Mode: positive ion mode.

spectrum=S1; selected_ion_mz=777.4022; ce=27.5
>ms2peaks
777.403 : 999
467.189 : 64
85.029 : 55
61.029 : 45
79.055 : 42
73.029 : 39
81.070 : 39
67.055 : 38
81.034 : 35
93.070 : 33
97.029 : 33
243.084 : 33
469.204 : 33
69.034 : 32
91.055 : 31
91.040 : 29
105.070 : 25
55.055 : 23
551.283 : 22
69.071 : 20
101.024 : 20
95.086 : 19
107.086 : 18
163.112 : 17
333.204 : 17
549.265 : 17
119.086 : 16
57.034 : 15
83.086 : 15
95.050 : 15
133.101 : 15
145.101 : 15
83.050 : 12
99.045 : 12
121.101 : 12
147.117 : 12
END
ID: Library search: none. Formula: undetermined. By mass alone: 147.117 C11H15+, 145.101 C11H13+, 133.101 C10H13+, 121.101 C9H13+, 119.086 C9H11+, 107.086 C8H11+, 105.070 C8H9+, 101.024 C4H5O3+, 99.045 C5H7O2+, 97.029 C5H5O2+, 95.086 C7H11+, 95.050 C6H7O+, 93.070 C7H9+, 91.055 C7H7+, 91.040 C3H7O3+, 85.029 C4H5O2+, 83.086 C6H11+, 81.070 C6H9+, 81.034 C5H5O+, 79.055 C6H7+.

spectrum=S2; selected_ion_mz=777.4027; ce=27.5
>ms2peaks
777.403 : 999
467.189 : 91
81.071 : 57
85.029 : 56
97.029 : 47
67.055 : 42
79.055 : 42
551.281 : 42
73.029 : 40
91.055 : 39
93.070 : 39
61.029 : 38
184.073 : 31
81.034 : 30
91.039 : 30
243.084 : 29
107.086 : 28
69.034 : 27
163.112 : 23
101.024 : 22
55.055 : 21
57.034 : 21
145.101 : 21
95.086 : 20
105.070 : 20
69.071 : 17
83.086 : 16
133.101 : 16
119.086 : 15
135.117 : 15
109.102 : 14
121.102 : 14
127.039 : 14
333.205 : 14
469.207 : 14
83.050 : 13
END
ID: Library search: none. Formula: undetermined. By mass alone: 163.112 C11H15O+, 135.117 C10H15+, 133.101 C10H13+, 127.039 C6H7O3+, 121.102 C9H13+, 119.086 C9H11+, 109.102 C8H13+, 107.086 C8H11+, 105.070 C8H9+, 101.024 C4H5O3+, 97.029 C5H5O2+, 95.086 C7H11+, 93.070 C7H9+, 91.055 C7H7+, 91.039 C3H7O3+, 85.029 C4H5O2+, 83.086 C6H11+, 81.071 C6H9+, 81.034 C5H5O+.

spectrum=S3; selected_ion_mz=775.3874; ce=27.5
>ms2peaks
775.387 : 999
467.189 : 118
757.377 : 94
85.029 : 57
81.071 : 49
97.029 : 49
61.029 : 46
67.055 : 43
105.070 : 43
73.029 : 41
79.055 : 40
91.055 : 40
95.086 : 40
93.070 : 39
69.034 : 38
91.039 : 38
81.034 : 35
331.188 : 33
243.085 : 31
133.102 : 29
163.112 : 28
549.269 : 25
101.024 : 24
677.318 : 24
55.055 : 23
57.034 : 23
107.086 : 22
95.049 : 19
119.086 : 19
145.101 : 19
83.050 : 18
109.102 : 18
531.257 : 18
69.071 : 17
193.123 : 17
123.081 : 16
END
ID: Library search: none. Formula: undetermined. By mass alone: 163.112 C11H15O+, 145.101 C11H13+, 133.102 C10H13+, 123.081 C8H11O+, 119.086 C9H11+, 109.102 C8H13+, 107.086 C8H11+, 105.070 C8H9+, 101.024 C4H5O3+, 97.029 C5H5O2+, 95.086 C7H11+, 95.049 C6H7O+, 93.070 C7H9+, 91.055 C7H7+, 91.039 C3H7O3+, 85.029 C4H5O2+, 83.050 C5H7O+, 79.055 C6H7+.

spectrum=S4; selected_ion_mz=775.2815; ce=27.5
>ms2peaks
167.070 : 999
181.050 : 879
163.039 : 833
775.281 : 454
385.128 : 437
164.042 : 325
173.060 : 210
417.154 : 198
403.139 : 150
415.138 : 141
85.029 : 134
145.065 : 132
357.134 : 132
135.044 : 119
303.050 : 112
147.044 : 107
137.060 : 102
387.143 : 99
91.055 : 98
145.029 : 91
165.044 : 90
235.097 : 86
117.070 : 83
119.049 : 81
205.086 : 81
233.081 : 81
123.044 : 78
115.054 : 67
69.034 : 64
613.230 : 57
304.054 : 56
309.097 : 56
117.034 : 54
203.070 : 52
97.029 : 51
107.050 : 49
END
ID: Likely formula C38H46O17 ([M+H]+, ion C38H47O17+). Class: Lignan glycosides. Confidence 0.77.
Annotated peaks: 69.034 C4H5O+; 85.029 C4H5O2+; 91.055 C7H7+; 97.029 C5H5O2+; 107.050 C7H7O+; 115.054 C9H7+; 117.034 C8H5O+; 117.070 C9H9+; 119.049 C8H7O+; 123.044 C7H7O2+; 135.044 C8H7O2+; 137.060 C8H9O2+; 145.029 C9H5O2+; 145.065 C10H9O+; 147.044 C9H7O2+; 163.039 C9H7O3+; 167.070 C9H11O3+; 173.060 C11H9O2+; 181.050 C9H9O4+; 203.070 C12H11O3+; 205.086 C12H13O3+; 233.081 C13H13O4+; 235.097 C13H15O4+; 303.050 C15H11O7+; 309.097 C15H17O7+; 357.134 C20H21O6+; 385.128 C21H21O7+; 403.139 C21H23O8+; 417.154 C22H25O8+; 613.230 C32H37O12+; 775.281 C38H47O17+ (precursor)

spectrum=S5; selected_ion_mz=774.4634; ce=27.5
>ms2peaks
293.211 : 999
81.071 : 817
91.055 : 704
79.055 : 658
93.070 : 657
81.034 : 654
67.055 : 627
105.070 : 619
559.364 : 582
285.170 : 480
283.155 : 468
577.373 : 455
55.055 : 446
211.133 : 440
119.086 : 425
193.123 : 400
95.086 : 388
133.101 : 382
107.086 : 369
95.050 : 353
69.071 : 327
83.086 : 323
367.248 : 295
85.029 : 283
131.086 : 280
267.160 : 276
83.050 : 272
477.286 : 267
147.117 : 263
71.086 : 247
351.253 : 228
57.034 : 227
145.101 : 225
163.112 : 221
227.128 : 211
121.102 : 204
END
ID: Likely formula C39H64O14 ([M+NH4]+, ion C39H68NO14+). Confidence 0.78.
Annotated peaks: 55.055 C4H7+; 57.034 C3H5O+; 67.055 C5H7+; 69.071 C5H9+; 71.086 C5H11+; 79.055 C6H7+; 81.034 C5H5O+; 81.071 C6H9+; 83.050 C5H7O+; 83.086 C6H11+; 85.029 C4H5O2+; 91.055 C7H7+; 93.070 C7H9+; 95.050 C6H7O+; 95.086 C7H11+; 105.070 C8H9+; 107.086 C8H11+; 119.086 C9H11+; 121.102 C9H13+; 131.086 C10H11+; 133.101 C10H13+; 145.101 C11H13+; 147.117 C11H15+; 163.112 C11H15O+; 193.123 C12H17O2+; 211.133 C12H19O3+; 227.128 C12H19O4+; 267.160 C15H23O4+; 283.155 C15H23O5+; 285.170 C15H25O5+; 293.211 C18H29O3+; 351.253 C21H35O4+; 367.248 C21H35O5+; 477.286 C27H41O7+; 577.373 C33H53O8+

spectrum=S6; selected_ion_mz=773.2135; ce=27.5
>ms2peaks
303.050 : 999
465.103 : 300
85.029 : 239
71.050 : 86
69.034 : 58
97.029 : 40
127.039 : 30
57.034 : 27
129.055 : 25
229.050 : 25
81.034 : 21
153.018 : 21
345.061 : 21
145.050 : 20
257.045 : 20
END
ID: Likely formula C33H40O21 ([M+H]+, ion C33H41O21+). Class: Flavonoids. Confidence 0.98.
Ranked candidates for C33H40O21 [M+H]+: 0.08 CC1OC(OC2C(Oc3c(-c4ccc(O)c(O)c4)oc4cc(OC5OC(CO)C(O)C(O)C5O)cc(O)c4c3=O)OC(CO)C(O)C2O)C(O)C(O)C1O; 0.04 CC1OC(OCC2OC(Oc3c(-c4ccc(O)cc4)oc4cc(O)c(OC5OC(CO)C(O)C(O)C5O)c(O)c4c3=O)C(O)C(O)C2O)C(O)C(O)C1O; 0.03 CC1OC(OCC2OC(Oc3cc(O)c4c(=O)c(OC5OC(CO)C(O)C(O)C5O)c(-c5ccc(O)c(O)c5)oc4c3)C(O)C(O)C2O)C(O)C(O)C1O; 0.85 none of these
Annotated peaks: 69.034 C4H5O+; 71.050 C4H7O+; 85.029 C4H5O2+; 97.029 C5H5O2+; 303.050 C15H11O7+; 465.103 C21H21O12+

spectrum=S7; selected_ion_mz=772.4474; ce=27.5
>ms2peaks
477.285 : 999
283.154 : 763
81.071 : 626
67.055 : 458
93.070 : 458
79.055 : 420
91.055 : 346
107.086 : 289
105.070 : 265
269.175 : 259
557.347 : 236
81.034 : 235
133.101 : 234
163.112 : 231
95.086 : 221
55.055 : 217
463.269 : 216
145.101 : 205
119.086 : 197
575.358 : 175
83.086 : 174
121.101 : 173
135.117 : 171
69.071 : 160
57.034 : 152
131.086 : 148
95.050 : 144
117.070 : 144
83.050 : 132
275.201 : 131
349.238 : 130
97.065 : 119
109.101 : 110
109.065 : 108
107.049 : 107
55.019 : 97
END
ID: Likely formula C39H62O14 ([M+NH4]+, ion C39H66NO14+). Confidence 0.82.
Annotated peaks: 55.019 C3H3O+; 55.055 C4H7+; 57.034 C3H5O+; 67.055 C5H7+; 69.071 C5H9+; 79.055 C6H7+; 81.034 C5H5O+; 81.071 C6H9+; 83.050 C5H7O+; 83.086 C6H11+; 91.055 C7H7+; 93.070 C7H9+; 95.050 C6H7O+; 95.086 C7H11+; 97.065 C6H9O+; 105.070 C8H9+; 107.049 C7H7O+; 107.086 C8H11+; 109.065 C7H9O+; 109.101 C8H13+; 117.070 C9H9+; 119.086 C9H11+; 121.101 C9H13+; 131.086 C10H11+; 133.101 C10H13+; 135.117 C10H15+; 145.101 C11H13+; 163.112 C11H15O+; 269.175 C15H25O4+; 275.201 C18H27O2+; 283.154 C15H23O5+; 349.238 C21H33O4+; 463.269 C26H39O7+; 477.285 C27H41O7+; 575.358 C33H51O8+

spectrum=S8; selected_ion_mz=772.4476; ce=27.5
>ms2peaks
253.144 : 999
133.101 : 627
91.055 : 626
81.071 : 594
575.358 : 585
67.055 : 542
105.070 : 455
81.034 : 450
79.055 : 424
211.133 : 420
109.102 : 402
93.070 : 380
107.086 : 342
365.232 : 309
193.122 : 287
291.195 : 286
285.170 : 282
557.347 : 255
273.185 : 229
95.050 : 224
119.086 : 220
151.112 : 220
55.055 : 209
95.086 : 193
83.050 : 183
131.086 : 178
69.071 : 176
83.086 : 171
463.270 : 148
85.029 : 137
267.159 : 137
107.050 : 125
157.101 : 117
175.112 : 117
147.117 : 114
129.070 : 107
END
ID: Likely formula C39H62O14 ([M+NH4]+, ion C39H66NO14+). Confidence 0.81.
Annotated peaks: 55.055 C4H7+; 67.055 C5H7+; 69.071 C5H9+; 79.055 C6H7+; 81.034 C5H5O+; 81.071 C6H9+; 83.050 C5H7O+; 83.086 C6H11+; 85.029 C4H5O2+; 91.055 C7H7+; 93.070 C7H9+; 95.050 C6H7O+; 95.086 C7H11+; 105.070 C8H9+; 107.050 C7H7O+; 107.086 C8H11+; 109.102 C8H13+; 119.086 C9H11+; 129.070 C10H9+; 131.086 C10H11+; 133.101 C10H13+; 147.117 C11H15+; 151.112 C10H15O+; 157.101 C12H13+; 175.112 C12H15O+; 193.122 C12H17O2+; 211.133 C12H19O3+; 253.144 C14H21O4+; 267.159 C15H23O4+; 273.185 C18H25O2+; 285.170 C15H25O5+; 291.195 C18H27O3+; 365.232 C21H33O5+; 463.270 C26H39O7+; 575.358 C33H51O8+

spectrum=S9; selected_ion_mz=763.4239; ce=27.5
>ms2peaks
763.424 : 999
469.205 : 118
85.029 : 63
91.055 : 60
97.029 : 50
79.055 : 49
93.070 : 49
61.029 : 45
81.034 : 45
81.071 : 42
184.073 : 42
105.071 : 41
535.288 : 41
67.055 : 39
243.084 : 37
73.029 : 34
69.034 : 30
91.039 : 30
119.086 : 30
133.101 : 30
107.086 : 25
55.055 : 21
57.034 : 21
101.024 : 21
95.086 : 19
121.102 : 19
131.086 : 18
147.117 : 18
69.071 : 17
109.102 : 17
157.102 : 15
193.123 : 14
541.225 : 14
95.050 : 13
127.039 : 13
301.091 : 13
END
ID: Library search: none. Formula: undetermined. By mass alone: 157.102 C12H13+, 147.117 C11H15+, 133.101 C10H13+, 131.086 C10H11+, 127.039 C6H7O3+, 121.102 C9H13+, 119.086 C9H11+, 109.102 C8H13+, 107.086 C8H11+, 105.071 C8H9+, 101.024 C4H5O3+, 97.029 C5H5O2+, 95.086 C7H11+, 93.070 C7H9+, 91.055 C7H7+, 91.039 C3H7O3+, 81.034 C5H5O+.

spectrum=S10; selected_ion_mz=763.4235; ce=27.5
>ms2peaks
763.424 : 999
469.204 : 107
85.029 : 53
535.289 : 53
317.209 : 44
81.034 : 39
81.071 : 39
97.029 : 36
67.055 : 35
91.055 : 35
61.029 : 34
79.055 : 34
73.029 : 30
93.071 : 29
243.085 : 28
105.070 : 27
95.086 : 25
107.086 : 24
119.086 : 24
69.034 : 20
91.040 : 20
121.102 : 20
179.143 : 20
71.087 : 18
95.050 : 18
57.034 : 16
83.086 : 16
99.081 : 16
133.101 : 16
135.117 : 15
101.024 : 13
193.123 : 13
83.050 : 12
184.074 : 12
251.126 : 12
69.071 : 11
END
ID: Best ion formula, uncertain: C39H64NaO13+. Confidence 0.59.
Annotated peaks: 57.034 C3H5O+; 61.029 C2H5O2+; 67.055 C5H7+; 69.034 C4H5O+; 69.071 C5H9+; 71.087 C5H11+; 73.029 C3H5O2+; 79.055 C6H7+; 81.034 C5H5O+; 81.071 C6H9+; 83.050 C5H7O+; 83.086 C6H11+; 85.029 C4H5O2+; 91.040 C3H7O3+; 91.055 C7H7+; 93.071 C7H9+; 95.050 C6H7O+; 95.086 C7H11+; 97.029 C5H5O2+; 99.081 C6H11O+; 101.024 C4H5O3+; 105.070 C8H9+; 107.086 C8H11+; 119.086 C9H11+; 121.102 C9H13+; 133.101 C10H13+; 135.117 C10H15+; 179.143 C12H19O+; 184.074 C9H12O4+•; 193.123 C12H17O2+; 243.085 C9H16NaO6+; 251.126 C12H20NaO4+; 317.209 C18H30NaO3+; 469.204 C21H34NaO10+; 535.289 C27H44NaO9+; 763.424 C39H64NaO13+ (precursor)

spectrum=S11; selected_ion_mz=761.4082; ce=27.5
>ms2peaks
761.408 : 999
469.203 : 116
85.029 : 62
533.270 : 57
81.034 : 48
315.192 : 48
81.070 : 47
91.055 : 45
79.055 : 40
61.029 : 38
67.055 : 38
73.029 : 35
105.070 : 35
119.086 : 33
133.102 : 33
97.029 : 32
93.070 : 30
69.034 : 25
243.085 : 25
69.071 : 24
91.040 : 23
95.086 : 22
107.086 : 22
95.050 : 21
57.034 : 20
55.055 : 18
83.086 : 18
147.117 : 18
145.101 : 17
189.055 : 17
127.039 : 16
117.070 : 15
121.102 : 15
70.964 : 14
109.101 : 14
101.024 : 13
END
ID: Best ion formula, uncertain: C39H62NaO13+. Confidence 0.56.
Annotated peaks: 55.055 C4H7+; 57.034 C3H5O+; 61.029 C2H5O2+; 67.055 C5H7+; 69.034 C4H5O+; 69.071 C5H9+; 73.029 C3H5O2+; 79.055 C6H7+; 81.034 C5H5O+; 81.070 C6H9+; 83.086 C6H11+; 85.029 C4H5O2+; 91.040 C3H7O3+; 91.055 C7H7+; 93.070 C7H9+; 95.050 C6H7O+; 95.086 C7H11+; 97.029 C5H5O2+; 101.024 C4H5O3+; 105.070 C8H9+; 107.086 C8H11+; 109.101 C8H13+; 117.070 C9H9+; 119.086 C9H11+; 121.102 C9H13+; 127.039 C6H7O3+; 133.102 C10H13+; 145.101 C11H13+; 147.117 C11H15+; 189.055 C11H9O3+; 243.085 C9H16NaO6+; 761.408 C39H62NaO13+ (precursor)

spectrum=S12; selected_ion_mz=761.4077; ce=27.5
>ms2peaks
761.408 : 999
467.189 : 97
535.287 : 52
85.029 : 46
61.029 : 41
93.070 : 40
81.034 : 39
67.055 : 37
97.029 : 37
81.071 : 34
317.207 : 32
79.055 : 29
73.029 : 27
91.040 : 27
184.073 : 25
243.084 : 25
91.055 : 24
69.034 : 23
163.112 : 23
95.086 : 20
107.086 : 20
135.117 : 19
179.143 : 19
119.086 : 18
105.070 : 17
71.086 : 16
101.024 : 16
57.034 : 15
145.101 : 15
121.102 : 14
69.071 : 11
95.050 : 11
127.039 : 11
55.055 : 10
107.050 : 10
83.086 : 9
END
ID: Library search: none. Formula: undetermined. By mass alone: 163.112 C11H15O+, 145.101 C11H13+, 135.117 C10H15+, 127.039 C6H7O3+, 121.102 C9H13+, 119.086 C9H11+, 107.086 C8H11+, 107.050 C7H7O+, 105.070 C8H9+, 101.024 C4H5O3+, 97.029 C5H5O2+, 95.086 C7H11+, 93.070 C7H9+, 91.055 C7H7+, 91.040 C3H7O3+, 83.086 C6H11+, 79.055 C6H7+.

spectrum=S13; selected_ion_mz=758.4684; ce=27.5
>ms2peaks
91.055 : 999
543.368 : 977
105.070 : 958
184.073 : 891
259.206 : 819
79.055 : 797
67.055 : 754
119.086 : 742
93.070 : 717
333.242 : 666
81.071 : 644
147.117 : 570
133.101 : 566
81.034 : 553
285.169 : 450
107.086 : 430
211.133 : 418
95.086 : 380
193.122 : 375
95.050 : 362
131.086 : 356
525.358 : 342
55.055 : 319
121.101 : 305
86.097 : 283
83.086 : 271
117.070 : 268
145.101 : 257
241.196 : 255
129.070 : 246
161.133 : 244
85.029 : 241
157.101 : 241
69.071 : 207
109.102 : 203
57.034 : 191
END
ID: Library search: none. Formula: undetermined. By mass alone: 161.133 C12H17+, 157.101 C12H13+, 147.117 C11H15+, 145.101 C11H13+, 133.101 C10H13+, 131.086 C10H11+, 129.070 C10H9+, 121.101 C9H13+, 119.086 C9H11+, 117.070 C9H9+, 109.102 C8H13+, 107.086 C8H11+, 105.070 C8H9+, 95.086 C7H11+, 95.050 C6H7O+, 93.070 C7H9+, 91.055 C7H7+, 85.029 C4H5O2+.

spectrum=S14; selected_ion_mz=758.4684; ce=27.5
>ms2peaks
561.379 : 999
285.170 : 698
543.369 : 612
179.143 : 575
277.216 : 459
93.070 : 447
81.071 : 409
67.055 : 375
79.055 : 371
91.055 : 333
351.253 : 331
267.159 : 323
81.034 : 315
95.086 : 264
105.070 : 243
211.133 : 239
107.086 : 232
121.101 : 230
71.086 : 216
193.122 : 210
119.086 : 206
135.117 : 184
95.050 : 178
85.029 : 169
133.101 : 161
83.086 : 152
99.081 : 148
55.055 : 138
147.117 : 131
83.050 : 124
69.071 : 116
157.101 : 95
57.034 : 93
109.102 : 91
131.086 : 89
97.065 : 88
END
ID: Best ion formula, uncertain: C39H68NO13+. Confidence 0.65.
Annotated peaks: 55.055 C4H7+; 57.034 C3H5O+; 67.055 C5H7+; 69.071 C5H9+; 71.086 C5H11+; 79.055 C6H7+; 81.034 C5H5O+; 81.071 C6H9+; 83.050 C5H7O+; 83.086 C6H11+; 85.029 C4H5O2+; 91.055 C7H7+; 93.070 C7H9+; 95.050 C6H7O+; 95.086 C7H11+; 97.065 C6H9O+; 99.081 C6H11O+; 105.070 C8H9+; 107.086 C8H11+; 109.102 C8H13+; 119.086 C9H11+; 121.101 C9H13+; 131.086 C10H11+; 133.101 C10H13+; 135.117 C10H15+; 147.117 C11H15+; 157.101 C12H13+; 179.143 C12H19O+; 193.122 C12H17O2+; 211.133 C12H19O3+; 267.159 C15H23O4+; 277.216 C18H29O2+; 285.170 C15H25O5+; 351.253 C21H35O4+; 561.379 C33H53O7+

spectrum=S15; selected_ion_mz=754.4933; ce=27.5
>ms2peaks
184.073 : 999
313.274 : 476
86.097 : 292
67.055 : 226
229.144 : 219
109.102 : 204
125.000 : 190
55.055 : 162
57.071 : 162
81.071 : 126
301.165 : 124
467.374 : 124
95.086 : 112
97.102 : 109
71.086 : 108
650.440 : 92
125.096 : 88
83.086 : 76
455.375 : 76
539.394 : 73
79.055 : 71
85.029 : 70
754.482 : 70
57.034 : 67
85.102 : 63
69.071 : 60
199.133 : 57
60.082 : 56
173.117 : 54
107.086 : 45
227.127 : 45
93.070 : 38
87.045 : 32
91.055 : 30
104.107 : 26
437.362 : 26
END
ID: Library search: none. Formula: undetermined. By mass alone: 173.117 C9H17O3+, 125.096 C8H13O+, 109.102 C8H13+, 97.102 C7H13+, 95.086 C7H11+, 86.097 C5H12N+, 85.102 C6H13+, 85.029 C4H5O2+, 83.086 C6H11+.

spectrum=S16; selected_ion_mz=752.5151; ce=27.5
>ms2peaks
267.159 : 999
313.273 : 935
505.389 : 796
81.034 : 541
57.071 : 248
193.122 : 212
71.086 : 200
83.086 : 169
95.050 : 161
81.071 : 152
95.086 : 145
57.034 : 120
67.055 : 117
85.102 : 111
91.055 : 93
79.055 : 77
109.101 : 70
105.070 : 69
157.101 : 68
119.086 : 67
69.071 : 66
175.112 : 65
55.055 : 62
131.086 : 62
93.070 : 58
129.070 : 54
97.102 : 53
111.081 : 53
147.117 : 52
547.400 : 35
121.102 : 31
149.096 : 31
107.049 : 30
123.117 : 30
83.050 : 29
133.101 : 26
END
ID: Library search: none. Tentative formulas, best first: C42H76NO6P2+, score 0.15. By mass alone: 147.117 C11H15+, 131.086 C10H11+, 129.070 C10H9+, 119.086 C9H11+, 111.081 C7H11O+, 109.101 C8H13+, 105.070 C8H9+, 97.102 C7H13+, 95.086 C7H11+, 95.050 C6H7O+, 93.070 C7H9+, 91.055 C7H7+, 85.102 C6H13+, 83.086 C6H11+, 81.071 C6H9+, 81.034 C5H5O+.

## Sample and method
Study organism: Gardenia jasminoides
Acquired on: Q Exactive
Data set: Reference metabolome of Gardenia jasminoides, several tissues, redundant spectra removed
